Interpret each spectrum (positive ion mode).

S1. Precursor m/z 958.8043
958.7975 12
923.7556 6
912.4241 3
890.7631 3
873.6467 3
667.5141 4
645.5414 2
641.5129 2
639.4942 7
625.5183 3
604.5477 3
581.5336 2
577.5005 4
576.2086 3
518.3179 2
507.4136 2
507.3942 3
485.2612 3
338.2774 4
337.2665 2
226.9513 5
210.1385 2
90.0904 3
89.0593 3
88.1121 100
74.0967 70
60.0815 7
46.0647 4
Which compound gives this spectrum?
Small ions: 88.1121 C5H14N+, 74.0967 C4H12N+, 60.0815 C3H10N+.

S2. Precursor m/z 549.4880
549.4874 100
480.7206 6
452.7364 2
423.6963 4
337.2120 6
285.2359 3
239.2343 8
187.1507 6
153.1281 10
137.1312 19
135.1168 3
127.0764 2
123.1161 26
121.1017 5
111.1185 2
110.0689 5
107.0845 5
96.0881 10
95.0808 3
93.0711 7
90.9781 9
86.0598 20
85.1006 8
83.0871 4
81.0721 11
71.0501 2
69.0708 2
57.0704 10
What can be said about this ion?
Ion formula probably C35H65O4+.

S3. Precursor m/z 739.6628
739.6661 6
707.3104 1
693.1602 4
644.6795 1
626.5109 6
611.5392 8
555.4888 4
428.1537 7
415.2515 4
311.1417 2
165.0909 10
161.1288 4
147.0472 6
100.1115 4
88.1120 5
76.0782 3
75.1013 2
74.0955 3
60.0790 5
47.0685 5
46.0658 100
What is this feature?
Small ions: 88.1120 C5H14N+, 46.0658 C2H8N+.

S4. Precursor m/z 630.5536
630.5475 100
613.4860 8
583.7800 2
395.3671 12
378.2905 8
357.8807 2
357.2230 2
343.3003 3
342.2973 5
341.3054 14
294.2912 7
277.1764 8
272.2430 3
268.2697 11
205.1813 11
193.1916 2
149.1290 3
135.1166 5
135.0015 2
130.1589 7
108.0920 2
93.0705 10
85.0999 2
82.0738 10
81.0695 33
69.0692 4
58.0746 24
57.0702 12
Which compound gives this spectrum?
Small ions: 135.1166 C10H15+, 130.1589 C8H20N+, 93.0705 C7H9+, 81.0695 C6H9+, 69.0692 C5H9+, 57.0702 C4H9+.

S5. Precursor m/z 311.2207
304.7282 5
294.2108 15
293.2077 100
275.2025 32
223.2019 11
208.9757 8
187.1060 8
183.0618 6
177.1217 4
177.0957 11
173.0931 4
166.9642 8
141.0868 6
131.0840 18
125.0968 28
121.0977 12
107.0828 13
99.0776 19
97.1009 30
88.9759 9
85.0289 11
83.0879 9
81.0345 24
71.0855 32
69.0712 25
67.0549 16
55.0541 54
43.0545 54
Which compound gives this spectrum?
C18H31O4+; most likely C18H30O4 as [M+H]+. No structure assigned.

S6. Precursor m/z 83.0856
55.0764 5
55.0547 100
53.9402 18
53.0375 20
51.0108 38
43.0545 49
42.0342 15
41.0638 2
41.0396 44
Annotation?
C6H11+; most likely C6H12O as [M+H-H2O]+. No structure assigned. A better scan would help confirm this.
Chance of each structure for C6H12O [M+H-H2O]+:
2-HEXEN-1-OL, CCCC=CCO 19%
Cyclohexanol, OC1CCCCC1 6%
1-hexen-3-ol, C=CC(O)CCC 5%
not listed 70%
Assigned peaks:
55.0547: C4H7+ loss of C2H4
53.0375: C4H5+ loss of C2H6
43.0545: C3H7+ loss of C3H4

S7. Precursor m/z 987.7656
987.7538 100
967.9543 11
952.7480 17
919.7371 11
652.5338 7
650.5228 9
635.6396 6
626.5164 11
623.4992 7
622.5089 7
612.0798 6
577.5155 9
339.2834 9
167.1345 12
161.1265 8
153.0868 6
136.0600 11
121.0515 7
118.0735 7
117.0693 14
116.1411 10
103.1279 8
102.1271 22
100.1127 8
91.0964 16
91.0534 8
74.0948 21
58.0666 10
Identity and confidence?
Small ions: 117.0693 C9H9+, 102.1271 C6H16N+, 100.1127 C6H14N+, 91.0534 C7H7+. Commonly read as 91.0534 (benzyl or tropylium), though other structures fit.

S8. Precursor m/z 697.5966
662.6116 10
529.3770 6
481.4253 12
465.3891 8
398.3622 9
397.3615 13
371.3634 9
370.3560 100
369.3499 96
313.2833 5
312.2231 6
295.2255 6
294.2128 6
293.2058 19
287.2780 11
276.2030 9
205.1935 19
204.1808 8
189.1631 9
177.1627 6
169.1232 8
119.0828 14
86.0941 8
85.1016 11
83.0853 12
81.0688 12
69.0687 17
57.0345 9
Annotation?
Small ions: 85.1016 C6H13+, 83.0853 C6H11+.

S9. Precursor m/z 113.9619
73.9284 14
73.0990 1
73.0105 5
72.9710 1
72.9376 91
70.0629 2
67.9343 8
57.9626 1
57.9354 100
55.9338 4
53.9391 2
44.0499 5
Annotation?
Reads as inorganic or metal-containing ion.

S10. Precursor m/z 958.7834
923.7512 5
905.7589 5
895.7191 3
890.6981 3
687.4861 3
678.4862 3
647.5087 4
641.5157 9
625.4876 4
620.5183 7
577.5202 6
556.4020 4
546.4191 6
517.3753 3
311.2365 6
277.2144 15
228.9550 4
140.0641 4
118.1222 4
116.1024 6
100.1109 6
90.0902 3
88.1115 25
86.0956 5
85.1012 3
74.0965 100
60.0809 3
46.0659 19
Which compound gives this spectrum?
Ion formula probably C62H104NO6+.
Assigned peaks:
923.7512: C62H99O5+ loss of H2O + NH3
905.7589: C59H101O6+ loss of C3H3N
577.5202: C37H69O4+
311.2365: C22H31O+
277.2144: C18H29O2+

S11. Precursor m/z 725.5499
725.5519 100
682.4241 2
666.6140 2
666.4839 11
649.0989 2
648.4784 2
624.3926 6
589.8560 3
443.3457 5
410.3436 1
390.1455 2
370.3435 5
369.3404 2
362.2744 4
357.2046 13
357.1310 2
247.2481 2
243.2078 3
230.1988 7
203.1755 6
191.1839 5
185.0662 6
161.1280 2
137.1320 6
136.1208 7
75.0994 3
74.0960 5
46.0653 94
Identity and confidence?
Small ions: 137.1320 C10H17+, 74.0960 C4H12N+, 46.0653 C2H8N+.

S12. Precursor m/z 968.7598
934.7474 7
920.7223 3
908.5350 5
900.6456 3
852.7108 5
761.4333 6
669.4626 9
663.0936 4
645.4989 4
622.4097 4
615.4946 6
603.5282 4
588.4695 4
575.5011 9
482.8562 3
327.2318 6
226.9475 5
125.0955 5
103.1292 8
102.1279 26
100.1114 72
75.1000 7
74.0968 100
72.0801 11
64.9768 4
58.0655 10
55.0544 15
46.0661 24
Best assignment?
Small ions: 102.1279 C6H16N+, 100.1114 C6H14N+, 74.0968 C4H12N+, 72.0801 C4H10N+, 58.0655 C3H8N+, 55.0544 C4H7+.

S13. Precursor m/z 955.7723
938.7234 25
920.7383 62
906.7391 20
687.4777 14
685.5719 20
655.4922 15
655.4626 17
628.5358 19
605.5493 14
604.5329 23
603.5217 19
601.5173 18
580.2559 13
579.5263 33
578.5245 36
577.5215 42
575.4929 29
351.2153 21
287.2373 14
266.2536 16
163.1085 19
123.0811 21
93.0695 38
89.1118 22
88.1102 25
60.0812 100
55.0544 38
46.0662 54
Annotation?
Ion formula probably C63H103O6+.

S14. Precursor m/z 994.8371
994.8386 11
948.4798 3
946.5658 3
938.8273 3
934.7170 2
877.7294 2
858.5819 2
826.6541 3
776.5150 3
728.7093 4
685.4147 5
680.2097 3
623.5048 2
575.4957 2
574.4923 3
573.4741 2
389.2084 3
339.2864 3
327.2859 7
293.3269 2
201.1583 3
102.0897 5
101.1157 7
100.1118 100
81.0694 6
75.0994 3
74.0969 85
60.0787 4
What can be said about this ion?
Small ions: 100.1118 C6H14N+, 81.0694 C6H9+, 74.0969 C4H12N+.

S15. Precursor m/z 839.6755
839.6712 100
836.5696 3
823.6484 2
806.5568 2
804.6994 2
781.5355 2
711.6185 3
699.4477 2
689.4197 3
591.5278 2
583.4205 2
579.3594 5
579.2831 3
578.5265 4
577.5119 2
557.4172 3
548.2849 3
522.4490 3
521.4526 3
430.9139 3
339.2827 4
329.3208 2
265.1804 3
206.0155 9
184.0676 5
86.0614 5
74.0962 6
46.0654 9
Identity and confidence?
Small ions: 74.0962 C4H12N+, 46.0654 C2H8N+.

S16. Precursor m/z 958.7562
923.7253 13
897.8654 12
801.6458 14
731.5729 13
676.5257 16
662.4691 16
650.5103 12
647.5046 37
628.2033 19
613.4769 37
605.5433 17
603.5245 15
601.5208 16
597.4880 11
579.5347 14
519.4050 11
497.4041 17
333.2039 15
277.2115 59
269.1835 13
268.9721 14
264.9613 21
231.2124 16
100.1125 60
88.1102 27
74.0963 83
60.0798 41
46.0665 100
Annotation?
Small ions: 100.1125 C6H14N+, 74.0963 C4H12N+.

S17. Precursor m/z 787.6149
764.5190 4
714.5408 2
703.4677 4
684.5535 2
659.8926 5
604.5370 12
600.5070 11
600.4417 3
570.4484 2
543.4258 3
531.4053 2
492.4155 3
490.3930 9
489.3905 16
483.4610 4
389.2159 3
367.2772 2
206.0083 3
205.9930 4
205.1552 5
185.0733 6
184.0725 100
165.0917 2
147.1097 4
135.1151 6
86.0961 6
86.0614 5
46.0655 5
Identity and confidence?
Small ions: 86.0961 C5H12N+, 46.0655 C2H8N+.

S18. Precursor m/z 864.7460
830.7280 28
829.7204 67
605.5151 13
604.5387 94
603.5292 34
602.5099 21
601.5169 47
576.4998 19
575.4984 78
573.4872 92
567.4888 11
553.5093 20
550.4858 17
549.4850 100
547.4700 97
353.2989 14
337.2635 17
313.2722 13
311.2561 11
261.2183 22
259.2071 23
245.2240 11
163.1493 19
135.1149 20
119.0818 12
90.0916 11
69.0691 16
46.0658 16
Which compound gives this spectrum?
Small ions: 90.0916 C4H12NO+, 69.0691 C5H9+, 46.0658 C2H8N+.

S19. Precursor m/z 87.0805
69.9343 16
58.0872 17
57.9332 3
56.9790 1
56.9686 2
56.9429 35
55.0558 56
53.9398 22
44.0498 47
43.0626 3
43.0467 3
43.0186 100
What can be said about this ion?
Ion formula probably C5H11O+. This spectrum alone may not be enough to confirm it. Much of the strong signal is not assigned to this ion.

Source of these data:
Organism: Homo sapiens
Instrument: 6545 Q-TOF LC/MS
Data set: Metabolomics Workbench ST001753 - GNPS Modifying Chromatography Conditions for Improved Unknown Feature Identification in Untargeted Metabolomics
